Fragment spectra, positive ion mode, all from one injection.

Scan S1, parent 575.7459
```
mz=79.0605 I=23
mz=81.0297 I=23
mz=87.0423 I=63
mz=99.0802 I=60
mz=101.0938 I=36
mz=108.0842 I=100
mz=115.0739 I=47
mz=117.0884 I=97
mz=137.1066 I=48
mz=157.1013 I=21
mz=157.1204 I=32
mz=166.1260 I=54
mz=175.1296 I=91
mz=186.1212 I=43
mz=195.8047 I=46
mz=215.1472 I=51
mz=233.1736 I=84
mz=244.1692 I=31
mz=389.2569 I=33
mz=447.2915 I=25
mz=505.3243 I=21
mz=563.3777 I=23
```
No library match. No confident formula. By mass alone: 157.1013 C12H13+, 137.1066 C8H13N2+. tR 551 s.

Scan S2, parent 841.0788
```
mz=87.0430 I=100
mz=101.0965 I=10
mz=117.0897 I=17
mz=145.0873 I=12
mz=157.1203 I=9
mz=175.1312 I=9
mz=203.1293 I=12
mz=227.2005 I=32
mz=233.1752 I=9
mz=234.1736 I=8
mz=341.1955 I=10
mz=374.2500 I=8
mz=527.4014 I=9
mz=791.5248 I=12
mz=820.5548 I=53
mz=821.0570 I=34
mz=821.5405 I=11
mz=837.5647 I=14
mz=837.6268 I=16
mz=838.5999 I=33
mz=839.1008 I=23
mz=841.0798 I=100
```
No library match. No confident formula. By mass alone: 101.0965 C6H13O+, 87.0430 C4H7O2+. tR 553 s.

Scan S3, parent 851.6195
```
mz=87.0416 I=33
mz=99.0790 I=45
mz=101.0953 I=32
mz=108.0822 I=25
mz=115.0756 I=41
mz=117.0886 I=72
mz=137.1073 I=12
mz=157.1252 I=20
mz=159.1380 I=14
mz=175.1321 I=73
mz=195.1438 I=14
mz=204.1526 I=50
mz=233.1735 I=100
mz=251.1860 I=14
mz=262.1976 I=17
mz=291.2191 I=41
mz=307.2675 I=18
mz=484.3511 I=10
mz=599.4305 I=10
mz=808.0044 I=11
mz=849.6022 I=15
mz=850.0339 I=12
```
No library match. No confident formula. By mass alone: 159.1380 C9H19O2+, 137.1073 C8H13N2+, 115.0756 C6H11O2+. tR 547 s.

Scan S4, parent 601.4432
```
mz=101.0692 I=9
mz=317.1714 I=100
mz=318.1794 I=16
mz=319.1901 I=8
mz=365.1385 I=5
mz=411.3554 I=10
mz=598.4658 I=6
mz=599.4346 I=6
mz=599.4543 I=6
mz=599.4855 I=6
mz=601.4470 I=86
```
Best ion formula, uncertain: C37H61O6+. A better scan would help confirm this. Much of the strong signal is not assigned to this ion. tR 553 s.

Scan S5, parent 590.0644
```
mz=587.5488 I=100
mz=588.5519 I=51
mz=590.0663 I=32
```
Likely inorganic or metal-containing ion. A better scan would help confirm this. Confidence 0.78. tR 547 s.

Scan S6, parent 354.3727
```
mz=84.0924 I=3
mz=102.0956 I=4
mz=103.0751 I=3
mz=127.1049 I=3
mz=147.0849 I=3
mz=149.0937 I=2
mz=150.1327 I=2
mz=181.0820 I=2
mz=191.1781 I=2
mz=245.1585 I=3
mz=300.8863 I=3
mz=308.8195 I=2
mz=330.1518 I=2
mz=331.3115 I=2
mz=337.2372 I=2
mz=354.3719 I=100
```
Best ion formula, uncertain: C23H48NO+. A better scan would help confirm this. tR 550 s.

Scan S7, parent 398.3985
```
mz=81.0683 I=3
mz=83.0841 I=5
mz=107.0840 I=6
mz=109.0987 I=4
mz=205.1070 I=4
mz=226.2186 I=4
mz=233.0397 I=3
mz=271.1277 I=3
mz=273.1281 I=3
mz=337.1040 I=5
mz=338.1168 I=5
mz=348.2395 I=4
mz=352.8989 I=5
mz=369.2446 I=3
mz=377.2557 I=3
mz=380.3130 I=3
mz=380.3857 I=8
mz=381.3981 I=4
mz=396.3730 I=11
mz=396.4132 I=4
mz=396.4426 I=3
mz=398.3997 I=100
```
Best ion formula, uncertain: C25H52NO2+. tR 554 s.

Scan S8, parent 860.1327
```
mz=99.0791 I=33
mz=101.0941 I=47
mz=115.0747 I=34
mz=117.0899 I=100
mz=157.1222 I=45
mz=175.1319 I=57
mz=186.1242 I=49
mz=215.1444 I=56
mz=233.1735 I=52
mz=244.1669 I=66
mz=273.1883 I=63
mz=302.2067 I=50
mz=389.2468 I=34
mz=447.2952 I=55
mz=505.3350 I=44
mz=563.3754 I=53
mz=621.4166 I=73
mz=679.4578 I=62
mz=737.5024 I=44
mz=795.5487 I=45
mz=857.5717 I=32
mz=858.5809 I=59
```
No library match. No confident formula. By mass alone: 157.1222 C9H17O2+. tR 549 s.

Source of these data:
Species: Homo sapiens
Mass spectrometer: maXis
Sample: material: feces
Title: Danone fermentation study
